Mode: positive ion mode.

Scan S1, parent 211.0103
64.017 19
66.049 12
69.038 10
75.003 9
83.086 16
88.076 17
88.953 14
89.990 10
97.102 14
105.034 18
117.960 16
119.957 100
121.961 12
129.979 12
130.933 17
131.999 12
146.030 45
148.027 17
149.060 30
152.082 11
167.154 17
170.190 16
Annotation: No annotation. RT = 8.3 min

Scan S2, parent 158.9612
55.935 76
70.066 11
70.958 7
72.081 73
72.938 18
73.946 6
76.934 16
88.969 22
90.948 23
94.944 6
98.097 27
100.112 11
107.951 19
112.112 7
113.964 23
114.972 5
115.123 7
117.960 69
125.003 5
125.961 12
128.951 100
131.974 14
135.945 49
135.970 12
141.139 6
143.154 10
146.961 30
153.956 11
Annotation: Reads as inorganic or metal-containing ion. This scan alone may not settle the call. (p = 0.78). RT = 8.3 min

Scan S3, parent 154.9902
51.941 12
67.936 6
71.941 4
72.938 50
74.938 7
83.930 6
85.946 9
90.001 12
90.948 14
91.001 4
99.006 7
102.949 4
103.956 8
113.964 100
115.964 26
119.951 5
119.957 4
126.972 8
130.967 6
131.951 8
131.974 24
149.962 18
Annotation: Reads as inorganic or metal-containing ion. (p = 0.80). RT = 8.3 min

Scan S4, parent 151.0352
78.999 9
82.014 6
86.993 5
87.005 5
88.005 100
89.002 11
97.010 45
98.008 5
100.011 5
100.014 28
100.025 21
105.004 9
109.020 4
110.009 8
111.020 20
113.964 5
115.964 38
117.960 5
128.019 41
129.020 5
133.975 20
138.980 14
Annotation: Probably not a sample metabolite as such: magnesium adduct ion, MgC5H7N2O2+. This scan alone may not settle the call. (p = 0.77). RT = 8.4 min

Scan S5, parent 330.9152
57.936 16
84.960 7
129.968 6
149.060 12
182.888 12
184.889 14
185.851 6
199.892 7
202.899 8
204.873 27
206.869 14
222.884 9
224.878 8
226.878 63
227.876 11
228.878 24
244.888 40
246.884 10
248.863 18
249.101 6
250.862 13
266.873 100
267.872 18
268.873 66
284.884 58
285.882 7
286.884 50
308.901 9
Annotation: Reads as inorganic or metal-containing ion. (p = 0.80). RT = 8.4 min

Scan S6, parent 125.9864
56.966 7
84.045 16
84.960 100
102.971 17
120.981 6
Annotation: Probably not a sample metabolite as such: calcium adduct ion, CaC3H4NO2+. (p = 0.65). RT = 8.4 min

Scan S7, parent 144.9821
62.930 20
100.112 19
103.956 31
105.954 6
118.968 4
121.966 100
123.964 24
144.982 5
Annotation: Reads as inorganic or metal-containing ion. (p = 0.80). RT = 8.4 min

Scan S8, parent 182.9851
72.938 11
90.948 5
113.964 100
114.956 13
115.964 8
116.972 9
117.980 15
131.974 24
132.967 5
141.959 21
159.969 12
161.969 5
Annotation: Reads as inorganic or metal-containing ion. (p = 0.80). RT = 8.4 min

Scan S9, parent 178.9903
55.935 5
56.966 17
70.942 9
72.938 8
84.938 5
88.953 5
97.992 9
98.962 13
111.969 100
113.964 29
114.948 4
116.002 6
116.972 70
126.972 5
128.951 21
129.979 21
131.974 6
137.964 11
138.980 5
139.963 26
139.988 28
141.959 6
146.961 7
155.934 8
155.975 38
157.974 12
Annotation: Reads as inorganic or metal-containing ion. (p = 0.80). RT = 8.4 min

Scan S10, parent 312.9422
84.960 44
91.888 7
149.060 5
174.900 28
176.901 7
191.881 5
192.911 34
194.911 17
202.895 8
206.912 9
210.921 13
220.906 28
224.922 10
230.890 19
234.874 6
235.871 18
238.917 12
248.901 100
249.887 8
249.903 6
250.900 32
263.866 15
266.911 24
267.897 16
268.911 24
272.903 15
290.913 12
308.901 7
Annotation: Reads as inorganic or metal-containing ion. (p = 0.80). RT = 8.4 min

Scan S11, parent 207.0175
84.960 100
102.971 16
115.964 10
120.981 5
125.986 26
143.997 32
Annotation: Reads as inorganic or metal-containing ion. (p = 0.80). RT = 8.4 min

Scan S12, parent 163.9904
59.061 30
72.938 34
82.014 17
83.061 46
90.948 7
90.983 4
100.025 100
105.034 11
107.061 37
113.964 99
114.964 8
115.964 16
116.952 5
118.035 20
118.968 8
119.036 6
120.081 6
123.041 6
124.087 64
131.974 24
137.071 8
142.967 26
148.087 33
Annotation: Probably not a sample metabolite as such: iron adduct ion, FeC5H6N3+. (p = 0.80). RT = 8.4 min

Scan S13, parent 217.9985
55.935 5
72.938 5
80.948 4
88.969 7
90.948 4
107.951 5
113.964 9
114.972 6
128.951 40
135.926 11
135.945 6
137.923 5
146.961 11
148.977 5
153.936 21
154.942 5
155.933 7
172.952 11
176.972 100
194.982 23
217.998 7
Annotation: Reads as inorganic or metal-containing ion. (p = 0.80). RT = 8.4 min

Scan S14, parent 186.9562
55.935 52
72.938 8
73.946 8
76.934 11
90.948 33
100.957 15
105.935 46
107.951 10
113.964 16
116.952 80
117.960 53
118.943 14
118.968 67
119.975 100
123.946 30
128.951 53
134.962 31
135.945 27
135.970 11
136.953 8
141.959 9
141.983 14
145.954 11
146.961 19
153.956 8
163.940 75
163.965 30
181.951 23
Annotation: Reads as inorganic or metal-containing ion. (p = 0.80). RT = 8.4 min

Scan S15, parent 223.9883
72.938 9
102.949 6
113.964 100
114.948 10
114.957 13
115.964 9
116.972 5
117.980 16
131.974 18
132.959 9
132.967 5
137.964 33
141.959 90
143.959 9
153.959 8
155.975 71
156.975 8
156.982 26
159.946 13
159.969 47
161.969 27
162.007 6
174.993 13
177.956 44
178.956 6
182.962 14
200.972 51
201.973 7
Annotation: Reads as inorganic or metal-containing ion. (p = 0.80). RT = 8.5 min

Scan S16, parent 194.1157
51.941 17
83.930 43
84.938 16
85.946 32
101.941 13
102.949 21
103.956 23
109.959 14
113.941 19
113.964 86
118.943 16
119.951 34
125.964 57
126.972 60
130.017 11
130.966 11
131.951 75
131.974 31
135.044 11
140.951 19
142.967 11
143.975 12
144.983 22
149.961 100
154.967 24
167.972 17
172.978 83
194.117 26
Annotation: Reads as inorganic or metal-containing ion. (p = 0.80). RT = 8.5 min

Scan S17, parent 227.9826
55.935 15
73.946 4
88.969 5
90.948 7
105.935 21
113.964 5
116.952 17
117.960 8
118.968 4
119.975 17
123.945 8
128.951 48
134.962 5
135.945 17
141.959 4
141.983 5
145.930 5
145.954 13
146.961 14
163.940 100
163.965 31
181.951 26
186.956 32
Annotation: Reads as inorganic or metal-containing ion. (p = 0.80). RT = 8.5 min

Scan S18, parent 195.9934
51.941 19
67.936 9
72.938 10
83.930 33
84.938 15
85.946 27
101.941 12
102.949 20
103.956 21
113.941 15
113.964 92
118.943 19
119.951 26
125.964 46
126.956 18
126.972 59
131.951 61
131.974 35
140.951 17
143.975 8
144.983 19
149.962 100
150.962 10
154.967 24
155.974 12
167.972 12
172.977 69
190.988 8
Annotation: Reads as inorganic or metal-containing ion. (p = 0.80). RT = 8.5 min

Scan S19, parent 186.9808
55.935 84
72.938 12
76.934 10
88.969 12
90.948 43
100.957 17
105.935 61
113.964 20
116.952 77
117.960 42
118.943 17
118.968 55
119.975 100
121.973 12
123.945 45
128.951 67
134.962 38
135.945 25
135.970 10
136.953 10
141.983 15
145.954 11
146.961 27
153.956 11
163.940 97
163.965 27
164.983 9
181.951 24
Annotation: Reads as inorganic or metal-containing ion. (p = 0.80). RT = 8.5 min

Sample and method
Sample origin: Homo sapiens
MS platform: Q Exactive
Study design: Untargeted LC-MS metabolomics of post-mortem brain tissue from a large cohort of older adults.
Material: brain tissue
Project: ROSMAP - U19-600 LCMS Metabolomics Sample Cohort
Keywords: brain
MassIVE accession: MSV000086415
